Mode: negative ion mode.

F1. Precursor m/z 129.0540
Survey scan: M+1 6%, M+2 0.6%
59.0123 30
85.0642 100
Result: Likely formula C6H10O3 ([M-H]-, ion C6H9O3-). Eluted at 2.1 min. CE 35.

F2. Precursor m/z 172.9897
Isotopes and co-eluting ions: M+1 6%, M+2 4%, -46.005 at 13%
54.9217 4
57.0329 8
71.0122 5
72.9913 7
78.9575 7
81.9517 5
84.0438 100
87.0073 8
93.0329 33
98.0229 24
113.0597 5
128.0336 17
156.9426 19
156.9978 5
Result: The ion is C6H5O4S-. A better scan would help confirm this. Some main peaks are unassigned, so the spectrum may be mixed. Eluted at 3.0 min. CE 35.

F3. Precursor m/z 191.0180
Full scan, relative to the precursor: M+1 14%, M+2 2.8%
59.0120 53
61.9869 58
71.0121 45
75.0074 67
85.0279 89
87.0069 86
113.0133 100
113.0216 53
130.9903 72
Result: Ion formula probably C6H7O7-. A better scan would help confirm this. Some main peaks are unassigned, so the spectrum may be mixed. Eluted at 4.8 min. CE 35.

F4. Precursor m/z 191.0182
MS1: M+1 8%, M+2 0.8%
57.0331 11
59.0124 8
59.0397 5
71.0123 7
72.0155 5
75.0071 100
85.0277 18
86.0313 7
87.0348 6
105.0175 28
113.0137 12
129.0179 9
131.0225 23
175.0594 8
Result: Ion formula probably C6H7O7-. A better scan would help confirm this. Some main peaks are unassigned, so the spectrum may be mixed. Eluted at 5.6 min. CE 35.

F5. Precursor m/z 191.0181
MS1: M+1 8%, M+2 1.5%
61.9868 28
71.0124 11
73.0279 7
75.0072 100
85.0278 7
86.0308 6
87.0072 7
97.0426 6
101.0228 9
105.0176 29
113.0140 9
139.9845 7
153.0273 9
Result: Ion formula probably C6H7O7-. A better scan would help confirm this. Some main peaks are unassigned, so the spectrum may be mixed. Eluted at 6.0 min. CE 35.

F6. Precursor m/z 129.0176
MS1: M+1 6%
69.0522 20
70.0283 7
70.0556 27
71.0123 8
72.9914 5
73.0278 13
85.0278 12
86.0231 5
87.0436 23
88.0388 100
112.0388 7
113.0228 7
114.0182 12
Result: Ion formula probably C5H5O4-. A better scan would help confirm this. Some main peaks are unassigned, so the spectrum may be mixed. Eluted at 6.8 min. CE 35.

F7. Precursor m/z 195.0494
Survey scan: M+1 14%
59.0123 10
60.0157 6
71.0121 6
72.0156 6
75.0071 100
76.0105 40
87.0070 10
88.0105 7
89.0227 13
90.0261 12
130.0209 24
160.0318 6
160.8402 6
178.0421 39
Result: The ion is C6H11O7-. A better scan would help confirm this. Some main peaks are unassigned, so the spectrum may be mixed. Eluted at 6.9 min. CE 35.

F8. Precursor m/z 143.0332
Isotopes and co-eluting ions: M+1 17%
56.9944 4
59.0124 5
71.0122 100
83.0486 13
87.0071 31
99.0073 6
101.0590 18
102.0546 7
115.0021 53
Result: Ion formula probably C6H7O4-. Another ion of the same compound would help confirm this. Some main peaks are unassigned, so the spectrum may be mixed. Eluted at 7.0 min. CE 35.

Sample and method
Species: Mus musculus
Acquired on: Thermo Q Exactive Orbitrap
Genotype: Akita diabetic dam
Time: embryonic day 15
Health: diabetic pregnancy (hyperglycemic)
Treatment: 13C-glucose infusion of dam for 3 hours
Material: maternal serum
Dataset: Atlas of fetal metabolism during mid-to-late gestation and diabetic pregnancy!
